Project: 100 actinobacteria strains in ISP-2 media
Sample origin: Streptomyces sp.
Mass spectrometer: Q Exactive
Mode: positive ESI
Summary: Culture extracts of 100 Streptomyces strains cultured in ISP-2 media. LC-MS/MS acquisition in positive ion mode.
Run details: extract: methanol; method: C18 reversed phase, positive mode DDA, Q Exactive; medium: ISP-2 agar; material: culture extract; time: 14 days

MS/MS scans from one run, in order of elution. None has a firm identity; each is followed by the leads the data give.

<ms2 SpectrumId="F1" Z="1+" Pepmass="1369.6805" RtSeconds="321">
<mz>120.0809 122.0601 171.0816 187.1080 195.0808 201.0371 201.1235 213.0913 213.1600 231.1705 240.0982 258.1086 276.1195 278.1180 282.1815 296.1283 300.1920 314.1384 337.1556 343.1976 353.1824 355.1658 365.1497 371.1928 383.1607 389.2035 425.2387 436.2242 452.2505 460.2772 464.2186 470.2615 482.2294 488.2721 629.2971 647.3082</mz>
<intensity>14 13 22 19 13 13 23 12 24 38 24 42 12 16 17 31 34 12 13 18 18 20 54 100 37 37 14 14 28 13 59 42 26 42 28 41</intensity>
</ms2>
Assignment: Low-mass fragments fit 122.0601 C7H8NO+, 120.0809 C8H10N+. No confident formula. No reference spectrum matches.

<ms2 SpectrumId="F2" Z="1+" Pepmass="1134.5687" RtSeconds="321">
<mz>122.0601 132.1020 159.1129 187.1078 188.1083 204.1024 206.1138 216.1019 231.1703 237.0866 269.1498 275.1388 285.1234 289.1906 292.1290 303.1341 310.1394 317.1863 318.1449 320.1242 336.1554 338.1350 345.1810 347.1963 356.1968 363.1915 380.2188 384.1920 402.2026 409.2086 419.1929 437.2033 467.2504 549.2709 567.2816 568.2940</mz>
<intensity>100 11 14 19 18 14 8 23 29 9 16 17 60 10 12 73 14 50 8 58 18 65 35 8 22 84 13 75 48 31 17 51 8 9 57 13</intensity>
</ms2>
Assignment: Low-mass fragments fit 159.1129 C7H15N2O2+, 132.1020 C6H14NO2+, 122.0601 C7H8NO+. No confident formula. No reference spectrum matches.

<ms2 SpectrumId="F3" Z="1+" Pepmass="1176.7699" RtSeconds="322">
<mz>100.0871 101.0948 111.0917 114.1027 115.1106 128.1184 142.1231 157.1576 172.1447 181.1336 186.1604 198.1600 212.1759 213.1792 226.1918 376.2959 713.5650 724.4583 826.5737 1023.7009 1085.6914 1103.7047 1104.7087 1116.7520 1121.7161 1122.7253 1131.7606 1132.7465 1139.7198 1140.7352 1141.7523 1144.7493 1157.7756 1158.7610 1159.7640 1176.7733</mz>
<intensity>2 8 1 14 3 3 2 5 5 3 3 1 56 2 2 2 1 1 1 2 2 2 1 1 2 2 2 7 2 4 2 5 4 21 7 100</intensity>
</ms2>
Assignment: Losses from the precursor: H2O to 1158.7610. Low-mass fragments fit 172.1447 C8H18N3O+, 128.1184 C6H14N3+, 114.1027 C5H12N3+. No confident formula. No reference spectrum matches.

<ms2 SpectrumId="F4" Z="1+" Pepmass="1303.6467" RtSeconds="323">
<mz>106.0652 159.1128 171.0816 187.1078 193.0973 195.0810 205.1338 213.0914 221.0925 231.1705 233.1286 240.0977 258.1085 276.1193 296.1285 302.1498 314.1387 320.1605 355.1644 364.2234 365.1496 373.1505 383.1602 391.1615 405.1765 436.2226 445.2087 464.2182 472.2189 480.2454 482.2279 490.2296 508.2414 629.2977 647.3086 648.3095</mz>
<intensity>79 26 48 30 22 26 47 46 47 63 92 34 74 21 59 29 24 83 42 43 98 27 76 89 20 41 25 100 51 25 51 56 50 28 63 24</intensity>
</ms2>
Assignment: Low-mass fragments fit 159.1128 C7H15N2O2+, 106.0652 C7H8N+. No confident formula. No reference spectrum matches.

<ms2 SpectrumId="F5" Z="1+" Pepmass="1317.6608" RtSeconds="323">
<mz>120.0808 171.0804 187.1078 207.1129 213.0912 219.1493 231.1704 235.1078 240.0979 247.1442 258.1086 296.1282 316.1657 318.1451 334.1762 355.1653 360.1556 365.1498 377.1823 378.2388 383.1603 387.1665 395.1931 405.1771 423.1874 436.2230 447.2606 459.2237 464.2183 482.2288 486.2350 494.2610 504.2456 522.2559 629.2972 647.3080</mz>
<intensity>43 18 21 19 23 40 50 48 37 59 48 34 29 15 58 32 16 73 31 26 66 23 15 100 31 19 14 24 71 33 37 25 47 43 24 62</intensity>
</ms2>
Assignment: Low-mass fragments fit 120.0808 C8H10N+. Commonly read as 120.0808 (phenylalanine immonium), though other structures fit. No confident formula. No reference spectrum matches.

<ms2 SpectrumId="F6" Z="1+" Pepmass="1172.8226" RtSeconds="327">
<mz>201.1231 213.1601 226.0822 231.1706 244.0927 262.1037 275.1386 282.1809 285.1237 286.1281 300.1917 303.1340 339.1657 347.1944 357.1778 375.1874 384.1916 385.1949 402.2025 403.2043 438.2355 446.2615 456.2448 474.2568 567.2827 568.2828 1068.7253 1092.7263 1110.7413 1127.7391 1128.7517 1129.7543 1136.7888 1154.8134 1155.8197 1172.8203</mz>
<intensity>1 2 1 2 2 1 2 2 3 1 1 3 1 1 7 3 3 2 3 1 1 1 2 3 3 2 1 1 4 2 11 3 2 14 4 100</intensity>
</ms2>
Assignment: Losses from the precursor: H2O to 1154.8134. No confident formula. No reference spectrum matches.

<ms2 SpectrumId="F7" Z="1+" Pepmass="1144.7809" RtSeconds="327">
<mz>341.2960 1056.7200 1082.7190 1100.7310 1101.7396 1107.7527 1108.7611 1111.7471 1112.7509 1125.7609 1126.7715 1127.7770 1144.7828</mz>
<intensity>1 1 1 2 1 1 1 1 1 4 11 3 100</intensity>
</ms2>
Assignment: Losses from the precursor: H2O to 1126.7715, 2 H2O to 1108.7611. No confident formula. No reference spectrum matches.

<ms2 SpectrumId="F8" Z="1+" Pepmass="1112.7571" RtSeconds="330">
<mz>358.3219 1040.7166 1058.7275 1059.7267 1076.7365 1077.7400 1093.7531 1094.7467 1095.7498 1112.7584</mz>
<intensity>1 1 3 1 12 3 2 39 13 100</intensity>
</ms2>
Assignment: Losses from the precursor: H2O to 1094.7467, 2 H2O to 1076.7365. No confident formula. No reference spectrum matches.

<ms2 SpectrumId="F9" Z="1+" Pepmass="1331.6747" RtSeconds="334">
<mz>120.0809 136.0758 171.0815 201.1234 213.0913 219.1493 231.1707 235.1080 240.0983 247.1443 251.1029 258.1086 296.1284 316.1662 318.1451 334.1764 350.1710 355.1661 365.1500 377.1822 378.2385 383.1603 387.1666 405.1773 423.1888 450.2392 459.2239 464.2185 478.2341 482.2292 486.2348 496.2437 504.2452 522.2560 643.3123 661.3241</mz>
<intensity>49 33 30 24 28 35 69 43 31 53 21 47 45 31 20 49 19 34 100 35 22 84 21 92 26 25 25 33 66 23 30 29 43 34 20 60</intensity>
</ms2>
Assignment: Low-mass fragments fit 136.0758 C8H10NO+, 120.0809 C8H10N+. Commonly read as 136.0758 (tyrosine immonium), 120.0809 (phenylalanine immonium), though other structures fit. No confident formula. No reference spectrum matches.

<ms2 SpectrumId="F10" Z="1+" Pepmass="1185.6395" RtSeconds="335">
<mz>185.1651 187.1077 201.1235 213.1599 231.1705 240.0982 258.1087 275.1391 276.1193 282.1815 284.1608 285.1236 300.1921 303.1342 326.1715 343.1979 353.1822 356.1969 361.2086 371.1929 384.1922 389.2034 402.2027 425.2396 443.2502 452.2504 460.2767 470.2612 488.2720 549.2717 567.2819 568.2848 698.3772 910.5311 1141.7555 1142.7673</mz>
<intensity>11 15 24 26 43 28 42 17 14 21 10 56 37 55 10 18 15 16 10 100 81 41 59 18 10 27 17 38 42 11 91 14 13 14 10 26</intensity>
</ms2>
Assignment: No confident formula. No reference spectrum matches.

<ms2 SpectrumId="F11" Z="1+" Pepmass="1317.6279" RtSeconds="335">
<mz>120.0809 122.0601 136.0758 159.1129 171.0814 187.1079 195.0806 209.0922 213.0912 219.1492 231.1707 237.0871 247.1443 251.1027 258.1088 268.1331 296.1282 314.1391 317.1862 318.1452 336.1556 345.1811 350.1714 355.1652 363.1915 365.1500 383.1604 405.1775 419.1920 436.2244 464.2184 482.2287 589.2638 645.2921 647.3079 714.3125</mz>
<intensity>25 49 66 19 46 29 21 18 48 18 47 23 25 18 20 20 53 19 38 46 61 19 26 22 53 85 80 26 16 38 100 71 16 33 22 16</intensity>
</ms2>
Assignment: Low-mass fragments fit 159.1129 C7H15N2O2+, 136.0758 C8H10NO+, 122.0601 C7H8NO+, 120.0809 C8H10N+. Commonly read as 136.0758 (tyrosine immonium), 120.0809 (phenylalanine immonium), though other structures fit. No confident formula. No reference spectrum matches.

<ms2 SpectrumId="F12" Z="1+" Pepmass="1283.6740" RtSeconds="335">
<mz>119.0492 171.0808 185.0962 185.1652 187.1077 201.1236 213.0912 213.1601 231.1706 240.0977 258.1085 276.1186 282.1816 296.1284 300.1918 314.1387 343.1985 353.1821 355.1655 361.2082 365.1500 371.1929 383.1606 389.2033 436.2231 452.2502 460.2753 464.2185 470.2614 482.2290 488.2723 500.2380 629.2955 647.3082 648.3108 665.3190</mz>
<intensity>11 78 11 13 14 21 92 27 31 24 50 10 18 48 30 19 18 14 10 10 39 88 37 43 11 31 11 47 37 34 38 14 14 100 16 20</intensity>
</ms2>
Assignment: No confident formula. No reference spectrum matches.

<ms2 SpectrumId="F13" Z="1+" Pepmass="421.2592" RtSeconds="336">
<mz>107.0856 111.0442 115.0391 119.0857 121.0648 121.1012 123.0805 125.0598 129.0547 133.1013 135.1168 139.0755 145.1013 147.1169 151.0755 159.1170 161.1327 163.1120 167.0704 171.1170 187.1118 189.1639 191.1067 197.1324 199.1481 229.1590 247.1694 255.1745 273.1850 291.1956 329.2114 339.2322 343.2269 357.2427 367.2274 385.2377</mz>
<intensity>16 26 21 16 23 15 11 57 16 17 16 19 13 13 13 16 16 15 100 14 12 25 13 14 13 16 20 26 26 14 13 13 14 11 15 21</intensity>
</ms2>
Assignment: Losses from the precursor: 2 H2O to 385.2377, 3 H2O to 367.2274, CH2O2 + H2O to 357.2427. Candidate ion formulas, none certain: C24H37O6+ 0.67. Assuming C24H37O6+: fragment formulas: 385.2377 C24H33O4+, 367.2274 C24H31O3+, 357.2427 C23H33O3+, 343.2269 C22H31O3+, 339.2322 C23H31O2+, 329.2114 C21H29O3+, 291.1956 C18H27O3+, 273.1850 C18H25O2+, 255.1745 C18H23O+, 247.1694 C16H23O2+, 229.1590 C16H21O+, 199.1481 C15H19+, 197.1324 C15H17+, 191.1067 C12H15O2+, 189.1639 C14H21+, 187.1118 C13H15O+, 171.1170 C13H15+, 167.0704 C9H11O3+, 163.1120 C11H15O+, 161.1327 C12H17+, 159.1170 C12H15+, 151.0755 C9H11O2+, 147.1169 C11H15+, 145.1013 C11H13+, 139.0755 C8H11O2+, 135.1168 C10H15+, 133.1013 C10H13+, 129.0547 C6H9O3+, 125.0598 C7H9O2+, 123.0805 C8H11O+, 121.1012 C9H13+, 121.0648 C8H9O+, 119.0857 C9H11+, 115.0391 C5H7O3+, 111.0442 C6H7O2+, 107.0856 C8H11+. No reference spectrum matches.

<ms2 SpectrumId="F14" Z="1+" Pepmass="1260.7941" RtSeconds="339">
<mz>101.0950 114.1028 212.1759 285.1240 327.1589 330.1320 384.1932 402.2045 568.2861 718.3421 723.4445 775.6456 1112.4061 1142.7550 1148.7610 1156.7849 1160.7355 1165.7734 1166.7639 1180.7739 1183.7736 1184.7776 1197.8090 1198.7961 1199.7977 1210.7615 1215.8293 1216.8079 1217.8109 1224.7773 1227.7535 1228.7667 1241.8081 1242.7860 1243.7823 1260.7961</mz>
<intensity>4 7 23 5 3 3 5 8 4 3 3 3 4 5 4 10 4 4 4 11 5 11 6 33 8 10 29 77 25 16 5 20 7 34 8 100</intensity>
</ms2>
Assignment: Losses from the precursor: H2O to 1242.7860, CH4O to 1228.7667. Low-mass fragments fit 114.1028 C5H12N3+. No confident formula. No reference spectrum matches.

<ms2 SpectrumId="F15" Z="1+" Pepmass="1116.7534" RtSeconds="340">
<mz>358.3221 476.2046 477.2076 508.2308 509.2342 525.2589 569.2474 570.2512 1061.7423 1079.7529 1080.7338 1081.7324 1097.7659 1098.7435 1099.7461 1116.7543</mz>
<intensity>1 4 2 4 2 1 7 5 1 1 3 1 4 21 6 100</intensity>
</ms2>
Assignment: Losses from the precursor: H2O to 1098.7435, 2 H2O to 1080.7338. No confident formula. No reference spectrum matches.

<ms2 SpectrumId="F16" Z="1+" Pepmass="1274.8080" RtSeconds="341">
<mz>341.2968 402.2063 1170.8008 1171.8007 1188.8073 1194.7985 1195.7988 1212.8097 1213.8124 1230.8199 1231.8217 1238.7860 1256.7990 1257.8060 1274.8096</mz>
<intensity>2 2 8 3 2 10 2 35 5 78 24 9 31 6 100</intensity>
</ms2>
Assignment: Losses from the precursor: H2O to 1256.7990, 2 H2O to 1238.7860, CO2 to 1230.8199. No confident formula. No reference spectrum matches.
